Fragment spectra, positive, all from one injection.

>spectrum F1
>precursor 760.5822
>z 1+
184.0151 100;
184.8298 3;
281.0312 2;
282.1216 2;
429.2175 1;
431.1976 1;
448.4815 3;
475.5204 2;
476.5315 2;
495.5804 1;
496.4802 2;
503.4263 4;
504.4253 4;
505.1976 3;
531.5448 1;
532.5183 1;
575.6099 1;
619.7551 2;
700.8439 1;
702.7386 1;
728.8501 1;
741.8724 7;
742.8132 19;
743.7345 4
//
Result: Ion formula probably C42H83NO8P+. Class: Glycerophospholipids. Estimated probability 0.80. Eluted at 66.5 min.
Peak formulas, by exact mass: 184.0151 C7H7NO3P+

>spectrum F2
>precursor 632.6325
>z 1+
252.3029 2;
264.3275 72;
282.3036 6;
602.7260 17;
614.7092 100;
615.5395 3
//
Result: Ion formula probably C42H82NO2+. A better scan would help confirm this. Much of the strong signal is not assigned to this ion. Eluted at 65.9 min.

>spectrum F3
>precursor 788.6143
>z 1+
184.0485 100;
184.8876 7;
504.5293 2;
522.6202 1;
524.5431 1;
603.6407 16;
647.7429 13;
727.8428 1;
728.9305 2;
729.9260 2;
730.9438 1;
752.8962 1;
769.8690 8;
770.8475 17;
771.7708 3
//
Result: Ion formula probably C44H87NO8P+. Class: Glycerophospholipids. Estimated probability 0.63. Eluted at 66.5 min.
Peak formulas, by exact mass: 603.6407 C42H83O+

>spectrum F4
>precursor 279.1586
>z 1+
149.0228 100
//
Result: Ion C16H23O4+, likely [M+H]+ of C16H22O4; structure open. Class: Benzene and substituted derivatives. A better scan would help confirm this. Estimated probability 0.92. Eluted at 66.5 min.
Peak formulas, by exact mass: 149.0228 C8H5O3+
Structure candidates for C16H22O4 [M+H]+, most likely first: Dibutyl phthalate, CCCCOC(=O)c1ccccc1C(=O)OCCCC, p=0.30; Diisobutyl phthalate, CC(C)COC(=O)c1ccccc1C(=O)OCC(C)C, p=0.06; MEHP, CCCCC(CC)COC(=O)c1ccccc1C(=O)O, p=0.04; not listed, p=0.60

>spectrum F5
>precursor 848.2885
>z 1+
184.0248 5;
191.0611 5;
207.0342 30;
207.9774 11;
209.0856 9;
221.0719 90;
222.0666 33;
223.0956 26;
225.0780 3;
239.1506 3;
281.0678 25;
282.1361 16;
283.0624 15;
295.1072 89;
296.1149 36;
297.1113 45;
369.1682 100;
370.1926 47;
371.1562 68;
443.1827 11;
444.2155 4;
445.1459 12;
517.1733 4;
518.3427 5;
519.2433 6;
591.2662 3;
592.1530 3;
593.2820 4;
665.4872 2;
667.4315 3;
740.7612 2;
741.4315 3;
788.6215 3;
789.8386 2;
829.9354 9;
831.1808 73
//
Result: Reads as siloxane background ion. A better scan would help confirm this. Estimated probability 0.93. Eluted at 66.4 min.

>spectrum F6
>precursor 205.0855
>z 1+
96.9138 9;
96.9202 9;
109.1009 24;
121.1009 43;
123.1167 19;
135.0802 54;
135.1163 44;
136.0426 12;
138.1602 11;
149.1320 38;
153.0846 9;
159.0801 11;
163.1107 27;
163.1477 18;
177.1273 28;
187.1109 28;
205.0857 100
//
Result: Ion formula probably C12H13O3+. This spectrum alone may not be enough to confirm it. Eluted at 65.9 min.

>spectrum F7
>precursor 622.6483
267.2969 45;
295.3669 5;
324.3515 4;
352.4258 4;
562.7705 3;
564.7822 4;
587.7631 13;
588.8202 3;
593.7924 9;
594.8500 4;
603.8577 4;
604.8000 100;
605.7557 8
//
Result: Ion formula probably C41H84NO2+. A better scan would help confirm this. Eluted at 66.2 min.

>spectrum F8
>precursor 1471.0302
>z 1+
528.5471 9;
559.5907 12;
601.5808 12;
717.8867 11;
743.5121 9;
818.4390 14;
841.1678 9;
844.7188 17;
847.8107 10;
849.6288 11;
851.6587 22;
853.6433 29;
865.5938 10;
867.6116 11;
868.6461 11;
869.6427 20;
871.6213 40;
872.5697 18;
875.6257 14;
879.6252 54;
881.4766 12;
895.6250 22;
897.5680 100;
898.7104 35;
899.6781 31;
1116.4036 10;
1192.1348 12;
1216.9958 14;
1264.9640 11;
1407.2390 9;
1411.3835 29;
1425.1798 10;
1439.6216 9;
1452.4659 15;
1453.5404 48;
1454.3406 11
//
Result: Ion formula probably C81H150NO17P2+. This ion alone may not settle the call. Much of the strong signal is not assigned to this ion. Eluted at 66.2 min.

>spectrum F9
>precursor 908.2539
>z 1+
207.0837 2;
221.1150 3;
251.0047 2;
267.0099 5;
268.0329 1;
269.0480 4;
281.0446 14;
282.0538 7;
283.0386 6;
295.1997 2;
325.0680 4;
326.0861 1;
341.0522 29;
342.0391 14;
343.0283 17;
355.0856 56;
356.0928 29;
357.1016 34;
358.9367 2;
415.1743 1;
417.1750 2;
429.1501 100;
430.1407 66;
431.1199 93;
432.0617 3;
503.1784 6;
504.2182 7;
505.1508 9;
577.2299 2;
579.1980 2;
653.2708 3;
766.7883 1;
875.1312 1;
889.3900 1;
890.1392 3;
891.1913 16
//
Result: Reads as siloxane background ion. A better scan would help confirm this. Estimated probability 0.93. Eluted at 66.3 min.

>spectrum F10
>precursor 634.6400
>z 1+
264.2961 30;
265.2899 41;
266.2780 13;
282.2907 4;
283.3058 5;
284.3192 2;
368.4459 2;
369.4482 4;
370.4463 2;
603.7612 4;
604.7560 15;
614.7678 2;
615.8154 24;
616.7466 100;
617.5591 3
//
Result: Reads as inorganic or metal-containing ion. A better scan would help confirm this. Estimated probability 0.78. Eluted at 65.8 min.

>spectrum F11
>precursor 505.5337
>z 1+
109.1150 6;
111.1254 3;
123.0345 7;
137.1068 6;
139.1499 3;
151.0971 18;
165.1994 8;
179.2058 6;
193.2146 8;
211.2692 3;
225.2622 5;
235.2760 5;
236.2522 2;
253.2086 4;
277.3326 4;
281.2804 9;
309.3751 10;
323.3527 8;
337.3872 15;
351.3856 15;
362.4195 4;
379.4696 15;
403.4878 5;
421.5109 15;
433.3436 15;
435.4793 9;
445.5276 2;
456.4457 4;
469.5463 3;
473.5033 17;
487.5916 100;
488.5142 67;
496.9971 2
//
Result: The ion is C35H69O+. A better scan would help confirm this. Much of the strong signal is not assigned to this ion. Eluted at 66.0 min.

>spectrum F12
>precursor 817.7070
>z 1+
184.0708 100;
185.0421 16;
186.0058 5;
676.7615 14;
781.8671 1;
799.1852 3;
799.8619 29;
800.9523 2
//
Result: Ion formula probably C47H96N2O6P+. The selected precursor is its M+2 isotope peak. Eluted at 65.9 min.

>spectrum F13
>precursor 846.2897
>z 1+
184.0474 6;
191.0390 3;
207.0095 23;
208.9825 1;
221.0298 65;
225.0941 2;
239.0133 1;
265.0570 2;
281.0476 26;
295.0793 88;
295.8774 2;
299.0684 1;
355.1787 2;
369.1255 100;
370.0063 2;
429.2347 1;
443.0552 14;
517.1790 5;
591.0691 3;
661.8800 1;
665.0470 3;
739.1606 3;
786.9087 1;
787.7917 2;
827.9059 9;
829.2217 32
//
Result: Reads as siloxane background ion. A better scan would help confirm this. Estimated probability 0.93. Eluted at 66.4 min.

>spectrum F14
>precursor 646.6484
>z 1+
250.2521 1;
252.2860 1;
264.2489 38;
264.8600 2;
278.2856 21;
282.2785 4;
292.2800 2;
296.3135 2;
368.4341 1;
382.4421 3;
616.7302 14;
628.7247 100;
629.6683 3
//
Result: Ion formula probably C43H84NO2+. Much of the strong signal is not assigned to this ion. Eluted at 66.6 min.

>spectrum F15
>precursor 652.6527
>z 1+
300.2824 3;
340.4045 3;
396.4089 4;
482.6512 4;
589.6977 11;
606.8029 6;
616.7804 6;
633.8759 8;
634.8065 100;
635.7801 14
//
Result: Reads as inorganic or metal-containing ion. A better scan would help confirm this. Estimated probability 0.78. Eluted at 65.8 min.

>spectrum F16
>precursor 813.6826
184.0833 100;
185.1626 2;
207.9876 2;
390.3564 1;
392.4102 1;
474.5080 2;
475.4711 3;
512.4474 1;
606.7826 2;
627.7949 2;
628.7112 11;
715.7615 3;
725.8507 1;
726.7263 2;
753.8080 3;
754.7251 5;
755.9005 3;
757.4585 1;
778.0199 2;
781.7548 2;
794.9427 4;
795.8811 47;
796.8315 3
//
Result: Likely the lipid SM 42:2;O2 (C47H93N2O6P, [M+H]+). A better scan would help confirm this. Estimated probability 0.84. Eluted at 66.1 min.
Peak formulas, by exact mass: 184.0833 C8H12N2O3+•

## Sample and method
Source: Homo sapiens
MS platform: LTQ Orbitrap Velos
Treatment: mock infection (control)
Material: primary lung fibroblasts
Method: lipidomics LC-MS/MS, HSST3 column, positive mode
Time: 0 h
Title: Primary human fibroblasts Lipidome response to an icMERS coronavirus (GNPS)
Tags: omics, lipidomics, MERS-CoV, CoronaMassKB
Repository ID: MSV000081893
